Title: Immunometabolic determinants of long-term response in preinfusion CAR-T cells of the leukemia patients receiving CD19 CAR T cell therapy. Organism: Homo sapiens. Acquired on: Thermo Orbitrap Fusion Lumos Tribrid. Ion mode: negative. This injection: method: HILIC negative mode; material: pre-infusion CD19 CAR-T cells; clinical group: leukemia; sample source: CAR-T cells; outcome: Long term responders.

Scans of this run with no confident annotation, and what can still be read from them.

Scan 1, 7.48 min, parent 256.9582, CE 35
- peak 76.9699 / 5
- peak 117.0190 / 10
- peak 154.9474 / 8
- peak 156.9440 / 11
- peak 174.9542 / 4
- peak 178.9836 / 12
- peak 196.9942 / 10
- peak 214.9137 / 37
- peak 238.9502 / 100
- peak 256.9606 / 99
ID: Likely inorganic or metal-containing ion. Estimated probability 0.80.

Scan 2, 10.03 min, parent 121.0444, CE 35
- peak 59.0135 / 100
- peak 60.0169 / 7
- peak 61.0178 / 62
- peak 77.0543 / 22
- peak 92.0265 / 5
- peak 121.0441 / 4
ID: Formula: undetermined. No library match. The spectrum may be mixed.

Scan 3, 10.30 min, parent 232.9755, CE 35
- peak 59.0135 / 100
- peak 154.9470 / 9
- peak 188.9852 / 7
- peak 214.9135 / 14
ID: Low-mass fragments fit 59.0135 C2H3O2-. Ranked ion formulas (unconfirmed): C7H5O7S- (score 0.49, explains 57%). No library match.

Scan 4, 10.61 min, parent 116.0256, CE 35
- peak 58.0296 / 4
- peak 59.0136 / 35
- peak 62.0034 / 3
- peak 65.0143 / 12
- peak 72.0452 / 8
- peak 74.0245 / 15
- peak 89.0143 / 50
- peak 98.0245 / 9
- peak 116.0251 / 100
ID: C6H2N3-; most likely C6H3N3 as [M-H]-. No structure assigned.

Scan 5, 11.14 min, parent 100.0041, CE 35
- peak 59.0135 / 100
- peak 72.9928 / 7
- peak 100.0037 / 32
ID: C3H2NO3-; most likely C3H3NO3 as [M-H]-. No structure assigned. Some main peaks are unassigned, so the spectrum may be mixed.

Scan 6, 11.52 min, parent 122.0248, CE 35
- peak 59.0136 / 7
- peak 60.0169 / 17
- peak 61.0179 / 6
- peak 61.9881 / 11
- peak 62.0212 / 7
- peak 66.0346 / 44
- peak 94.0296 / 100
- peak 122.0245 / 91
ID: Losses from the precursor: CO to 94.0296. Ranked ion formulas (unconfirmed): C6H4NO2- (score 0.94, explains 51%). If C6H4NO2-: assigned ions: 94.0296 C5H4NO-, 66.0346 C4H4N-. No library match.

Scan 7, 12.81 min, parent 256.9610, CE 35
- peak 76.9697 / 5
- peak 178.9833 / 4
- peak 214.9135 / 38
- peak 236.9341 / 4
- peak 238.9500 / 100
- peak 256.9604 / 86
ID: Likely inorganic or metal-containing ion. Estimated probability 0.80.

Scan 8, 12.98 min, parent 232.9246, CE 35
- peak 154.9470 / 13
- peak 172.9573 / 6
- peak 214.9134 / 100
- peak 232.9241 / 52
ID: Likely inorganic or metal-containing ion. Estimated probability 0.80.

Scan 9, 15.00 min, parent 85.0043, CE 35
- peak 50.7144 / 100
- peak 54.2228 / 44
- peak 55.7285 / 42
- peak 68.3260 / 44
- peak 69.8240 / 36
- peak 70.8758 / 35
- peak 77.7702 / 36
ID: Composition C2HN2O2-; not identified further. A better scan would help confirm this. Some main peaks are unassigned, so the spectrum may be mixed.

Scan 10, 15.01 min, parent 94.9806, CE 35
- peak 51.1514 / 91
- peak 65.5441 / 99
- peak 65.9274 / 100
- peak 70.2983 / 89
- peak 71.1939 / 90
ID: Likely inorganic or metal-containing ion. A better scan would help confirm this. Estimated probability 0.74.
